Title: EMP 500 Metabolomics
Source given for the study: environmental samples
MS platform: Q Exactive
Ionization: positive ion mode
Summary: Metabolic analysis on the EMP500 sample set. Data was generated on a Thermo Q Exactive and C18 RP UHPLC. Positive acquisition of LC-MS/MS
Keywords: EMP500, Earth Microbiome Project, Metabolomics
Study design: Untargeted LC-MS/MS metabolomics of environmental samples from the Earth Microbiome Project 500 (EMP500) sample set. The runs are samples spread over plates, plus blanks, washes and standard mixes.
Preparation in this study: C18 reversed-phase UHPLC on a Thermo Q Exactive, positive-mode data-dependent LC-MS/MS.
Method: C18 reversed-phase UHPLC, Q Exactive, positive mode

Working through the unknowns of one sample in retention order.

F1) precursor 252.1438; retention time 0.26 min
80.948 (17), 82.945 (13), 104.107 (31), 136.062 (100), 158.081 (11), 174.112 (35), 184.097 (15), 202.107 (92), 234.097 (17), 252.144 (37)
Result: C10H22NO6+; most likely C10H21NO6 as [M+H]+. No structure assigned. A better scan would help confirm this. Estimated probability 0.87.
Annotated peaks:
m/z 252.144 precursor
m/z 202.107 C9H16NO4+ (loss of CH6O2)
m/z 184.097 C9H14NO3+ (loss of CH8O3)
m/z 174.112 C8H16NO3+ (loss of C2H6O3)
m/z 158.081 C7H12NO3+ (loss of C3H10O3)
m/z 104.107 C5H14NO+

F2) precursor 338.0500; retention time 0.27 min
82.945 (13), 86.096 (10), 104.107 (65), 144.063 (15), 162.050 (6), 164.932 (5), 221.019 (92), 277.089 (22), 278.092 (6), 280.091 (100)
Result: By mass alone: 104.107 C5H14NO+, 86.096 C5H12N+.

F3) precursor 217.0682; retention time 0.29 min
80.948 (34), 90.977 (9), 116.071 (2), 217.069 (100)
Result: Composition C7H14NaO6+; not identified further. This ion alone may not settle the call.
